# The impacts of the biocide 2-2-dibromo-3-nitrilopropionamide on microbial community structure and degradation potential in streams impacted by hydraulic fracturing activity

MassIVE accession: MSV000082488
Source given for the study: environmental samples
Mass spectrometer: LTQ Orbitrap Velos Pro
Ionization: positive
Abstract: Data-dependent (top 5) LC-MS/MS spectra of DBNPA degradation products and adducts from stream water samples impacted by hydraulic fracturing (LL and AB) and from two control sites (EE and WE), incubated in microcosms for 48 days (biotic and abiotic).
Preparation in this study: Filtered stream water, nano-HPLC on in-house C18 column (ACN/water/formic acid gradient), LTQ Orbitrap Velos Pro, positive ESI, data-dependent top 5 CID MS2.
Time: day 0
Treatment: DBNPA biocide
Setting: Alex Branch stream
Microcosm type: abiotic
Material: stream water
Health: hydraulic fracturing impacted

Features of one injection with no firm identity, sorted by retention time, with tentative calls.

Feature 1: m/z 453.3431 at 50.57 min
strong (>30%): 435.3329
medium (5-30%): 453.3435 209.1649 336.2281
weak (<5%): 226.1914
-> [M+H]+ of C24H44N4O4; best candidate, uncertain: O=C1CCCCC(=O)NCCCCCCNC(=O)CCCCC(=O)NCCCCCCN1. Likely class: Lactams.
Chance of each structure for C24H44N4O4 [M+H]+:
  O=C1CCCCC(=O)NCCCCCCNC(=O)CCCCC(=O)NCCCCCCN1 0.64
  O=C1CCCCCNC(=O)CCCCCNC(=O)CCCCCNC(=O)CCCCCN1 0.08
  something else 0.28
Peak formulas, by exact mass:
  209.1649: C12H21N2O+
  226.1914: C12H24N3O+
  336.2281: C18H30N3O3+ (C6H15NO lost)
  435.3329: C24H43N4O3+ (H2O lost)
  453.3435: precursor

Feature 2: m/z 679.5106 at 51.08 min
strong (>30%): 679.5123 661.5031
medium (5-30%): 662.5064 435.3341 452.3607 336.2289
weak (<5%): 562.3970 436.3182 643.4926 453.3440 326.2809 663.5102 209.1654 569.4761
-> Likely formula C36H66N6O6 ([M+H]+, ion C36H67N6O6+).
Chance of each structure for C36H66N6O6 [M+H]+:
  O=C1CCCCC(=O)NCCCCCCNC(=O)CCCCC(=O)NCCCCCCNC(=O)CCCCC(=O)NCCCCCCN1 0.17
  something else 0.83
Peak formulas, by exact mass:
  209.1654: C12H21N2O+
  326.2809: C18H36N3O2+
  336.2289: C18H30N3O3+
  435.3341: C24H43N4O3+
  436.3182: C24H42N3O4+
  452.3607: C24H46N5O3+
  453.3440: C24H45N4O4+
  562.3970: C30H52N5O5+ (C6H15NO lost)
  643.4926: C36H63N6O4+ (2 H2O lost)
  661.5031: C36H65N6O5+ (H2O lost)
  679.5123: precursor

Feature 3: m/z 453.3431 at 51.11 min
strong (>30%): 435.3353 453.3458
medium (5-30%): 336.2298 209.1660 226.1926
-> [M+H]+ of C24H44N4O4; best candidate, uncertain: O=C1CCCCC(=O)NCCCCCCNC(=O)CCCCC(=O)NCCCCCCN1.
Chance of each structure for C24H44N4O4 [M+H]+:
  O=C1CCCCC(=O)NCCCCCCNC(=O)CCCCC(=O)NCCCCCCN1 0.64
  O=C1CCCCCNC(=O)CCCCCNC(=O)CCCCCNC(=O)CCCCCN1 0.08
  something else 0.28
Peak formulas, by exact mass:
  209.1660: C12H21N2O+
  435.3353: C24H43N4O3+ (H2O lost)
  453.3458: precursor

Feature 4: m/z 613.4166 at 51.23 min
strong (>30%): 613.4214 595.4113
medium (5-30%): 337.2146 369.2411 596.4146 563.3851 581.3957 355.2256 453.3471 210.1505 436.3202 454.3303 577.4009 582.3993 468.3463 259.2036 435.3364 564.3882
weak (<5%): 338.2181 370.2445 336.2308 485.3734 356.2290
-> Likely formula C31H56N4O8 ([M+H]+, ion C31H57N4O8+).

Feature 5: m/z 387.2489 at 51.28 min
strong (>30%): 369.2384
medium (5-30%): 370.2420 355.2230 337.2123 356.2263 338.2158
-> Likely formula C19H34N2O6 ([M+H]+, ion C19H35N2O6+). This scan alone may not settle the call.
Chance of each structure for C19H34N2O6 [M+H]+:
  COC(=O)CCCCC(=O)NCCCCCCNC(=O)CCCCC(=O)O (in silico) 0.11
  something else 0.89
Peak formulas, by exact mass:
  337.2123: C18H29N2O4+ (CH6O2 lost)
  355.2230: C18H31N2O5+ (CH4O lost)
  369.2384: C19H33N2O5+ (H2O lost)

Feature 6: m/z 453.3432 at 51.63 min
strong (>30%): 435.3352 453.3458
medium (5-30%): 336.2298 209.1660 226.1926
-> [M+H]+ of C24H44N4O4; best candidate, uncertain: O=C1CCCCC(=O)NCCCCCCNC(=O)CCCCC(=O)NCCCCCCN1.
Chance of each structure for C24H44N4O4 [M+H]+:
  O=C1CCCCC(=O)NCCCCCCNC(=O)CCCCC(=O)NCCCCCCN1 0.64
  O=C1CCCCCNC(=O)CCCCCNC(=O)CCCCCNC(=O)CCCCCN1 0.08
  something else 0.28
Peak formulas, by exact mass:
  209.1660: C12H21N2O+
  435.3352: C24H43N4O3+ (H2O lost)
  453.3458: precursor

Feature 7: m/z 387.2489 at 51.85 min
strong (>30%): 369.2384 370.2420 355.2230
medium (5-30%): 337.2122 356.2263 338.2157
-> Likely formula C19H34N2O6 ([M+H]+, ion C19H35N2O6+). This scan alone may not settle the call.
Chance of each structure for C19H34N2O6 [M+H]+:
  COC(=O)CCCCC(=O)NCCCCCCNC(=O)CCCCC(=O)O (in silico) 0.11
  something else 0.89
Peak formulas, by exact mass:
  337.2122: C18H29N2O4+ (CH6O2 lost)
  355.2230: C18H31N2O5+ (CH4O lost)
  369.2384: C19H33N2O5+ (H2O lost)

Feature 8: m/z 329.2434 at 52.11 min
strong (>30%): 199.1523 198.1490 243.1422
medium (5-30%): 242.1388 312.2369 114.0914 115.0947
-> Likely formula C17H32N2O4 ([M+H]+, ion C17H33N2O4+). Much of the strong signal is not assigned to this ion.

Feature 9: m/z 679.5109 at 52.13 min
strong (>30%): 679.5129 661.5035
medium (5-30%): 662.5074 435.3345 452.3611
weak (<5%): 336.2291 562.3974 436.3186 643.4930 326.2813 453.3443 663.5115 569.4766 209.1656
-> [M+H]+ of C36H66N6O6; best candidate, uncertain: O=C1CCCCC(=O)NCCCCCCNC(=O)CCCCC(=O)NCCCCCCNC(=O)CCCCC(=O)NCCCCCCN1.
Chance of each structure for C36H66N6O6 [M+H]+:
  O=C1CCCCC(=O)NCCCCCCNC(=O)CCCCC(=O)NCCCCCCNC(=O)CCCCC(=O)NCCCCCCN1 0.62
  something else 0.38
Peak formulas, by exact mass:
  209.1656: C12H21N2O+
  326.2813: C18H36N3O2+
  336.2291: C18H30N3O3+
  435.3345: C24H43N4O3+
  436.3186: C24H42N3O4+
  452.3611: C24H46N5O3+
  453.3443: C24H45N4O4+
  562.3974: C30H52N5O5+ (C6H15NO lost)
  643.4930: C36H63N6O4+ (2 H2O lost)
  661.5035: C36H65N6O5+ (H2O lost)
  679.5129: precursor

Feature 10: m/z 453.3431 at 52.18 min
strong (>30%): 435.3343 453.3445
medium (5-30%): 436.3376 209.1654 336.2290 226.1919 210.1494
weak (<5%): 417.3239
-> [M+H]+ of C24H44N4O4; best candidate, uncertain: O=C1CCCCC(=O)NCCCCCCNC(=O)CCCCC(=O)NCCCCCCN1.
Chance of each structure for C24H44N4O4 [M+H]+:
  O=C1CCCCC(=O)NCCCCCCNC(=O)CCCCC(=O)NCCCCCCN1 0.65
  O=C1CCCCCNC(=O)CCCCCNC(=O)CCCCCNC(=O)CCCCCN1 0.08
  something else 0.27
Peak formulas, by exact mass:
  209.1654: C12H21N2O+
  210.1494: C12H20NO2+
  226.1919: C12H24N3O+
  336.2290: C18H30N3O3+ (C6H15NO lost)
  417.3239: C24H41N4O2+ (2 H2O lost)
  435.3343: C24H43N4O3+ (H2O lost)
  453.3445: precursor

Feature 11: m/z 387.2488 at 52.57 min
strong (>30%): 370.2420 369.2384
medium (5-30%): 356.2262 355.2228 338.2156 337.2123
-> The ion is C19H35N2O6+. This scan alone may not settle the call. Much of the strong signal is not assigned to this ion.

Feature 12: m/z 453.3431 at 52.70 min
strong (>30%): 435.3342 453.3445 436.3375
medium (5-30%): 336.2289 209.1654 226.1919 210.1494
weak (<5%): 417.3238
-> [M+H]+ of C24H44N4O4; best candidate, uncertain: O=C1CCCCC(=O)NCCCCCCNC(=O)CCCCC(=O)NCCCCCCN1.
Chance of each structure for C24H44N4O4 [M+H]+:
  O=C1CCCCC(=O)NCCCCCCNC(=O)CCCCC(=O)NCCCCCCN1 0.65
  O=C1CCCCCNC(=O)CCCCCNC(=O)CCCCCNC(=O)CCCCCN1 0.08
  something else 0.27
Peak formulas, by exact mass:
  209.1654: C12H21N2O+
  210.1494: C12H20NO2+
  226.1919: C12H24N3O+
  336.2289: C18H30N3O3+ (C6H15NO lost)
  417.3238: C24H41N4O2+ (2 H2O lost)
  435.3342: C24H43N4O3+ (H2O lost)
  453.3445: precursor

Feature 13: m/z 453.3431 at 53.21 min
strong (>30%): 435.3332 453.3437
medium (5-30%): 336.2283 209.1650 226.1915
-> [M+H]+ of C24H44N4O4; best candidate, uncertain: O=C1CCCCC(=O)NCCCCCCNC(=O)CCCCC(=O)NCCCCCCN1. Likely class: Lactams.
Chance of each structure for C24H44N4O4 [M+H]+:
  O=C1CCCCC(=O)NCCCCCCNC(=O)CCCCC(=O)NCCCCCCN1 0.64
  O=C1CCCCCNC(=O)CCCCCNC(=O)CCCCCNC(=O)CCCCCN1 0.08
  something else 0.28
Peak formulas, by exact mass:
  209.1650: C12H21N2O+
  226.1915: C12H24N3O+
  336.2283: C18H30N3O3+ (C6H15NO lost)
  435.3332: C24H43N4O3+ (H2O lost)
  453.3437: precursor

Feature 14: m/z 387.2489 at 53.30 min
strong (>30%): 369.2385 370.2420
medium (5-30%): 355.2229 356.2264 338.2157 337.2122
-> Likely formula C19H34N2O6 ([M+H]+, ion C19H35N2O6+). This scan alone may not settle the call.
Chance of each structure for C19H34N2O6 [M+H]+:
  COC(=O)CCCCC(=O)NCCCCCCNC(=O)CCCCC(=O)O (in silico) 0.12
  something else 0.88
Peak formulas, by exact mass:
  337.2122: C18H29N2O4+ (CH6O2 lost)
  355.2229: C18H31N2O5+ (CH4O lost)
  369.2385: C19H33N2O5+ (H2O lost)

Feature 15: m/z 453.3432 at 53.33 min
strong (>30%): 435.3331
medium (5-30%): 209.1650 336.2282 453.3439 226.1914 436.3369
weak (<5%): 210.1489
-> [M+H]+ of C24H44N4O4; best candidate, uncertain: O=C1CCCCC(=O)NCCCCCCNC(=O)CCCCC(=O)NCCCCCCN1.
Chance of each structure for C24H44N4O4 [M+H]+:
  O=C1CCCCC(=O)NCCCCCCNC(=O)CCCCC(=O)NCCCCCCN1 0.65
  O=C1CCCCCNC(=O)CCCCCNC(=O)CCCCCNC(=O)CCCCCN1 0.08
  something else 0.27
Peak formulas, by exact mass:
  209.1650: C12H21N2O+
  210.1489: C12H20NO2+
  226.1914: C12H24N3O+
  336.2282: C18H30N3O3+ (C6H15NO lost)
  435.3331: C24H43N4O3+ (H2O lost)
  453.3439: precursor

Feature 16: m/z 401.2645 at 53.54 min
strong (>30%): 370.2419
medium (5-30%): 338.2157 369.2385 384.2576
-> Best ion formula, uncertain: C20H37N2O6+. Much of the strong signal is not assigned to this ion.

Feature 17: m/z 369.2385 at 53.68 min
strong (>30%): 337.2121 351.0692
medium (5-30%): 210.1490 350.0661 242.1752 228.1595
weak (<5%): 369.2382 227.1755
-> Best ion formula, uncertain: C19H33N2O5+.
Peak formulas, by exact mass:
  210.1490: C12H20NO2+ (C7H13NO3 lost)
  227.1755: C12H23N2O2+ (C7H10O3 lost)
  228.1595: C12H22NO3+ (C7H11NO2 lost)
  242.1752: C13H24NO3+ (C6H9NO2 lost)
  337.2121: C18H29N2O4+ (CH4O lost)
  369.2382: precursor

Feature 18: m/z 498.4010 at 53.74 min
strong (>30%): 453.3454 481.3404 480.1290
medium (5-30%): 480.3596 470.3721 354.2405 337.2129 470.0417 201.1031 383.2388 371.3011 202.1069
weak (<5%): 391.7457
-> Losses from the precursor: C2H4 to 470.3721, C2H7N to 453.3454. No formula scored well. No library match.

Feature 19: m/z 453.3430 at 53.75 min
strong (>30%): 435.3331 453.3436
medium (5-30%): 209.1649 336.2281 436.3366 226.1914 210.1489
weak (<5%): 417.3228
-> [M+H]+ of C24H44N4O4; best candidate, uncertain: O=C1CCCCC(=O)NCCCCCCNC(=O)CCCCC(=O)NCCCCCCN1. Likely class: Lactams.
Chance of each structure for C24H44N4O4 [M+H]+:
  O=C1CCCCC(=O)NCCCCCCNC(=O)CCCCC(=O)NCCCCCCN1 0.65
  O=C1CCCCCNC(=O)CCCCCNC(=O)CCCCCNC(=O)CCCCCN1 0.08
  something else 0.27
Peak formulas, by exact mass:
  209.1649: C12H21N2O+
  210.1489: C12H20NO2+
  226.1914: C12H24N3O+
  336.2281: C18H30N3O3+ (C6H15NO lost)
  417.3228: C24H41N4O2+ (2 H2O lost)
  435.3331: C24H43N4O3+ (H2O lost)
  453.3436: precursor
